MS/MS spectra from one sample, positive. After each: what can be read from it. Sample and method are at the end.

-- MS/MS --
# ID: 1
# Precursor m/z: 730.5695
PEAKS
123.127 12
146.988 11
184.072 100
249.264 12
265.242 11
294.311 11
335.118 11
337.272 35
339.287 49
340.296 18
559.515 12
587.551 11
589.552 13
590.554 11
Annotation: Tentative composition C41H81NO7P+. This scan alone may not settle the call. RT = 608 s.
Peak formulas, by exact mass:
337.272 C21H37O3+
339.287 C21H39O3+
587.551 C36H76O3P+ loss of C5H5NO4
589.552 C39H73O3+ loss of C2H8NO4P

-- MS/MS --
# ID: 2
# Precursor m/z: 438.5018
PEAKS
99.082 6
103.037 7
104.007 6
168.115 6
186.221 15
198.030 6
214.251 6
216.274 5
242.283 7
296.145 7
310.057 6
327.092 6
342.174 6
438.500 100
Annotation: Tentative composition C30H64N+. RT = 681 s

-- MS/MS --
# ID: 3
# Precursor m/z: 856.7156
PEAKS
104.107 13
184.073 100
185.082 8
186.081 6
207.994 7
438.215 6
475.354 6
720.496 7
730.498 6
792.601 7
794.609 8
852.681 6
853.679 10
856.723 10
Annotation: Tentatively the lipid LPC 42:2 (C50H98NO7P, [M+H]+). RT = 557 s.
Peak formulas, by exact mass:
104.107 C5H14NO+
185.082 C9H13O4+
475.354 C26H52O5P+
856.723 precursor

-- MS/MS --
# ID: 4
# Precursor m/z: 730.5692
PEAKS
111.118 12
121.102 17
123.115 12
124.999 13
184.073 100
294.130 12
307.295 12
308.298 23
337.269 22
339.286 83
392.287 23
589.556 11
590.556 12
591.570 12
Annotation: Tentative composition C41H81NO7P+. This scan alone may not settle the call. RT = 602 s.
Peak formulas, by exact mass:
111.118 C8H15+
121.102 C9H13+
124.999 C2H6O4P+
589.556 C39H73O3+ loss of C2H8NO4P
591.570 C39H75O3+ loss of C2H6NO4P

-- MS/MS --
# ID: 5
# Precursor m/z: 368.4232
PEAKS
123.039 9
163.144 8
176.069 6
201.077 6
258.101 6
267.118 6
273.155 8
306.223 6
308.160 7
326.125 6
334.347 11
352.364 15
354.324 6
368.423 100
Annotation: Tentative composition C25H54N+. This scan alone may not settle the call. RT = 585 s

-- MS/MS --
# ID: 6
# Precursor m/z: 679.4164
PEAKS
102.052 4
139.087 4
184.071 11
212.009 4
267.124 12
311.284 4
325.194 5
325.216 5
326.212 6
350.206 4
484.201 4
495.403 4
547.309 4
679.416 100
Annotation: Small ions: 139.087 C7H11N2O+. RT = 508 s

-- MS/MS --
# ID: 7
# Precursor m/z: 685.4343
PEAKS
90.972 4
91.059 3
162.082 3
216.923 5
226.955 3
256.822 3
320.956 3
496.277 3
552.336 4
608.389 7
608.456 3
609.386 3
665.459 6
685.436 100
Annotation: The ion is C42H63NaO4P+. This ion alone may not settle the call. RT = 752 s

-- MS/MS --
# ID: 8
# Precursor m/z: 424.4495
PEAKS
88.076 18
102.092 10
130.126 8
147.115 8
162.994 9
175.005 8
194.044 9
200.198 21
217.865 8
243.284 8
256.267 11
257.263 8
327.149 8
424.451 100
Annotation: Tentative composition C28H58NO+. This scan alone may not settle the call. RT = 741 s

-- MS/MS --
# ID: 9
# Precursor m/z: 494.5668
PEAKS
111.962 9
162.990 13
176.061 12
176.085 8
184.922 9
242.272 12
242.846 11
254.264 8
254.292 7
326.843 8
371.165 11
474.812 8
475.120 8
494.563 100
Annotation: Tentative composition C34H72N+. This scan alone may not settle the call. RT = 649 s

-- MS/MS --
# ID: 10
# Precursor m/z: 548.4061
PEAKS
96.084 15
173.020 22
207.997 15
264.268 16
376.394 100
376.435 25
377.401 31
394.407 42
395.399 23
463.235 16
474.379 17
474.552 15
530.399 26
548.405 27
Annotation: Likely the lipid LPE O-24:2 (C29H58NO6P, [M+H]+). RT = 553 s

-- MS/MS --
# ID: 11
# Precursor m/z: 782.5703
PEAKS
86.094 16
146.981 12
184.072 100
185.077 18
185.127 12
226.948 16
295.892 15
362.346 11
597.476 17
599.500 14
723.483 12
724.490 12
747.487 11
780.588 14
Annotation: Likely the lipid PC 36:4 (C44H80NO8P, [M+H]+). RT = 645 s.
Peak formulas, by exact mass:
599.500 C39H67O4+ loss of C5H14NO4P
724.490 C40H71NO8P+ loss of C4H10

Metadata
Organism or sample type: Homo sapiens
MS platform: maXis
Preparation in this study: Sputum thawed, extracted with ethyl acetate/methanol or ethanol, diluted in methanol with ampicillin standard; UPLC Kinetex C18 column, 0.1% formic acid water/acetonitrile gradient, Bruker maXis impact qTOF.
Sample: method: C18 reversed-phase, positive ESI, maXis qTOF; material: sputum
Study: Cross Sectional CF Sputum Samples
